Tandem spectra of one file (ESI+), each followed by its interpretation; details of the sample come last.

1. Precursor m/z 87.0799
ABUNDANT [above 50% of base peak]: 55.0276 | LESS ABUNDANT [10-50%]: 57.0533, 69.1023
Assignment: Ion formula probably C5H11O+. This scan alone may not settle the call. Some main peaks are unassigned, so the spectrum may be mixed. tR 12.1 min.

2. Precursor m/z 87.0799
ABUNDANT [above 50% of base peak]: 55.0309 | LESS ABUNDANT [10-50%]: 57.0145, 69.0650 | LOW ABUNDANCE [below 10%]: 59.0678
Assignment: The ion is C5H11O+. This scan alone may not settle the call. Some main peaks are unassigned, so the spectrum may be mixed. tR 13.2 min.

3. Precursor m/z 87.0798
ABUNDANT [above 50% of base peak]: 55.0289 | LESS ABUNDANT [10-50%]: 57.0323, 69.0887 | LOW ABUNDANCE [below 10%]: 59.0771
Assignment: Ion formula probably C5H11O+. This scan alone may not settle the call. Some main peaks are unassigned, so the spectrum may be mixed. tR 13.3 min.

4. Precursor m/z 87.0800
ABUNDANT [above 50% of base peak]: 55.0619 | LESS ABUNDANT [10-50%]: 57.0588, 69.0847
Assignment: The ion is C5H11O+. This scan alone may not settle the call. Some main peaks are unassigned, so the spectrum may be mixed. tR 12.0 min.

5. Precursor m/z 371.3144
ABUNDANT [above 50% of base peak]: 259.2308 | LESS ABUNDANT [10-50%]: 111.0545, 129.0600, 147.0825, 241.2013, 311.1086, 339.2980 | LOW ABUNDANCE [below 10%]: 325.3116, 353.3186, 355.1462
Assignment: Ion formula probably C22H43O4+. This scan alone may not settle the call. Some main peaks are unassigned, so the spectrum may be mixed. tR 11.7 min.

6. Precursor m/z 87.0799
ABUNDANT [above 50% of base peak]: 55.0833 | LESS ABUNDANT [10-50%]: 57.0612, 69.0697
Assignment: Ion formula probably C5H11O+. This scan alone may not settle the call. Some main peaks are unassigned, so the spectrum may be mixed. tR 12.1 min.

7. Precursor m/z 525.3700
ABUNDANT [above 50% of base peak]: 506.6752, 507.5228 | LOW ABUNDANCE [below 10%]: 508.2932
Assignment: Ion formula probably C26H55NO7P+. The selected precursor is its M+1 isotope peak. tR 12.8 min.

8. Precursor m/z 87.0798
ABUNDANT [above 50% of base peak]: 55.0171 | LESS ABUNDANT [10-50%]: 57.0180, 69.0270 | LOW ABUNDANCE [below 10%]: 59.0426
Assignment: Ion formula probably C5H11O+. This scan alone may not settle the call. Some main peaks are unassigned, so the spectrum may be mixed. tR 13.3 min.

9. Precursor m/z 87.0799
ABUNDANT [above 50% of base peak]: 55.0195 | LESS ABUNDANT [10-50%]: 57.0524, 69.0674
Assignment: Ion formula probably C5H11O+. This scan alone may not settle the call. Some main peaks are unassigned, so the spectrum may be mixed. tR 12.0 min.

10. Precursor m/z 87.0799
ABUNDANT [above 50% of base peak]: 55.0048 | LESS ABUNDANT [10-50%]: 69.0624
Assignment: The ion is C5H11O+. This scan alone may not settle the call. Some main peaks are unassigned, so the spectrum may be mixed. tR 12.1 min.

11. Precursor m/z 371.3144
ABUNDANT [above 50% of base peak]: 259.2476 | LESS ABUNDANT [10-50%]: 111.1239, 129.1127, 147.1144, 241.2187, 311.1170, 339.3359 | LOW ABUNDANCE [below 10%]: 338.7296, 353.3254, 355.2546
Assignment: Ion formula probably C22H43O4+. This scan alone may not settle the call. Some main peaks are unassigned, so the spectrum may be mixed. tR 11.7 min.

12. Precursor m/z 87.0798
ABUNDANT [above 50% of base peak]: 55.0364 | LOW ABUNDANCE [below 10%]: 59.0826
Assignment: Ion formula probably C5H11O+. This scan alone may not settle the call. Some main peaks are unassigned, so the spectrum may be mixed. tR 13.3 min.

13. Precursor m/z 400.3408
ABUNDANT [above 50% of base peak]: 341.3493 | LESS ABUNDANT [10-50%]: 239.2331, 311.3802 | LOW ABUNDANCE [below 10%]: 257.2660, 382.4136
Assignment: Ion formula probably C23H46NO4+. This scan alone may not settle the call. Some main peaks are unassigned, so the spectrum may be mixed. tR 11.6 min.

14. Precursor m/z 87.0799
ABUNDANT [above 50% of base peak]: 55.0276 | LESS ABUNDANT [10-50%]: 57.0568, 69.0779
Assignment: Ion formula probably C5H11O+. This scan alone may not settle the call. Some main peaks are unassigned, so the spectrum may be mixed. tR 13.3 min.

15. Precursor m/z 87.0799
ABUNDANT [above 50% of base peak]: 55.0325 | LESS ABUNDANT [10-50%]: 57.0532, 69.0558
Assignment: Ion formula probably C5H11O+. This scan alone may not settle the call. Some main peaks are unassigned, so the spectrum may be mixed. tR 13.2 min.

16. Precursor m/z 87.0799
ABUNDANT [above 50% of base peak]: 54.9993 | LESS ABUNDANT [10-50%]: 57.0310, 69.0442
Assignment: Ion formula probably C5H11O+. This scan alone may not settle the call. Some main peaks are unassigned, so the spectrum may be mixed. tR 13.1 min.

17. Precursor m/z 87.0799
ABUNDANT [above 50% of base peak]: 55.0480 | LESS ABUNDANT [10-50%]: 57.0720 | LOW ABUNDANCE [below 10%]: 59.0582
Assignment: Ion formula probably C5H11O+. This scan alone may not settle the call. Some main peaks are unassigned, so the spectrum may be mixed. tR 12.0 min.

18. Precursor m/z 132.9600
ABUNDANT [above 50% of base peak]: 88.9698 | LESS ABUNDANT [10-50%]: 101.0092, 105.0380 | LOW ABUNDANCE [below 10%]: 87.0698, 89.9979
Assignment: Likely inorganic or metal-containing ion. This scan alone may not settle the call. Estimated probability 0.78. tR 11.7 min.

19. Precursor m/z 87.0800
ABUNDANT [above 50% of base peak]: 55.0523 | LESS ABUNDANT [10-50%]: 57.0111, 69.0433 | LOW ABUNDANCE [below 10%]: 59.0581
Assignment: The ion is C5H11O+. This scan alone may not settle the call. Some main peaks are unassigned, so the spectrum may be mixed. tR 12.0 min.

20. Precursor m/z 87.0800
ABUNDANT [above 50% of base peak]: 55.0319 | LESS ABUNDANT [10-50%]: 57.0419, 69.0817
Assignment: Ion formula probably C5H11O+. This scan alone may not settle the call. Some main peaks are unassigned, so the spectrum may be mixed. tR 12.1 min.

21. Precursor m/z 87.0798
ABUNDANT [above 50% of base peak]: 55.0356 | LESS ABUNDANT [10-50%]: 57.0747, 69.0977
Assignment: The ion is C5H11O+. This scan alone may not settle the call. Some main peaks are unassigned, so the spectrum may be mixed. tR 13.2 min.

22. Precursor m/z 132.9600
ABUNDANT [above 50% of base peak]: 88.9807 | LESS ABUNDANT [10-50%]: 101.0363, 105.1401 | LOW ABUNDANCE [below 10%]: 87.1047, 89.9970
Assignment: Likely inorganic or metal-containing ion. This scan alone may not settle the call. Estimated probability 0.78. tR 11.6 min.

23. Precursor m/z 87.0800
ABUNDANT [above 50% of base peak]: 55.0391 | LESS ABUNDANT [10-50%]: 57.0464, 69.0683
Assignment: The ion is C5H11O+. This scan alone may not settle the call. Some main peaks are unassigned, so the spectrum may be mixed. tR 12.0 min.

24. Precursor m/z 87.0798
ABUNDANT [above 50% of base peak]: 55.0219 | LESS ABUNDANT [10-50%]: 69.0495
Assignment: Ion formula probably C5H11O+. This scan alone may not settle the call. Some main peaks are unassigned, so the spectrum may be mixed. tR 13.3 min.

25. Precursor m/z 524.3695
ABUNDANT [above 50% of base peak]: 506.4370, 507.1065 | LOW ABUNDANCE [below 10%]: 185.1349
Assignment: Ion formula probably C26H55NO7P+. This scan alone may not settle the call. Some main peaks are unassigned, so the spectrum may be mixed. tR 12.7 min.

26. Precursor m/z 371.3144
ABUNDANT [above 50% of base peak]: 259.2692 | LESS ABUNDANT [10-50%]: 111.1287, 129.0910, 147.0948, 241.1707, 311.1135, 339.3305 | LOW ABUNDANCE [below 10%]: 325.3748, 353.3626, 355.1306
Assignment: Ion formula probably C22H43O4+. This scan alone may not settle the call. Some main peaks are unassigned, so the spectrum may be mixed. tR 11.7 min.

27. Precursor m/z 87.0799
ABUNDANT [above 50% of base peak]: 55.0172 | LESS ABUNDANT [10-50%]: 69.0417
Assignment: Ion formula probably C5H11O+. This scan alone may not settle the call. Some main peaks are unassigned, so the spectrum may be mixed. tR 12.1 min.

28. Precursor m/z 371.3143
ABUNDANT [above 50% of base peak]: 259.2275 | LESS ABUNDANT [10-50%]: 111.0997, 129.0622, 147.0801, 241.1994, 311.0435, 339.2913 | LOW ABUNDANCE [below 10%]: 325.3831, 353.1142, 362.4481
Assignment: Ion formula probably C22H43O4+. This scan alone may not settle the call. Estimated probability 0.75. tR 11.7 min.
Peaks: 147.0801 C10H11O+; 259.2275 C15H31O3+; 339.2913 C21H39O3+ (loss of CH4O)

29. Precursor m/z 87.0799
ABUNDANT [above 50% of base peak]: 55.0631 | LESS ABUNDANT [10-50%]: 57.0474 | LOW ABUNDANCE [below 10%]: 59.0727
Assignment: Ion formula probably C5H11O+. This scan alone may not settle the call. Some main peaks are unassigned, so the spectrum may be mixed. tR 11.9 min.

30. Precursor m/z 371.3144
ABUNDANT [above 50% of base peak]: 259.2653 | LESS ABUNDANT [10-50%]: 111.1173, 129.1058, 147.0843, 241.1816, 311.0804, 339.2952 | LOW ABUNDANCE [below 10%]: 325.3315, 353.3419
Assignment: Ion formula probably C22H43O4+. This scan alone may not settle the call. Estimated probability 0.75. tR 11.7 min.
Peaks: 111.1173 C8H15+; 241.1816 C14H25O3+; 259.2653 C16H35O2+

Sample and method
Source: Homo sapiens
MS platform: LTQ Orbitrap Velos (Thermo Scientific)
Material: maternal plasma
Title: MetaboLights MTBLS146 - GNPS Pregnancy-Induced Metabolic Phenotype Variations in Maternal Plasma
Keywords: Homo sapiens
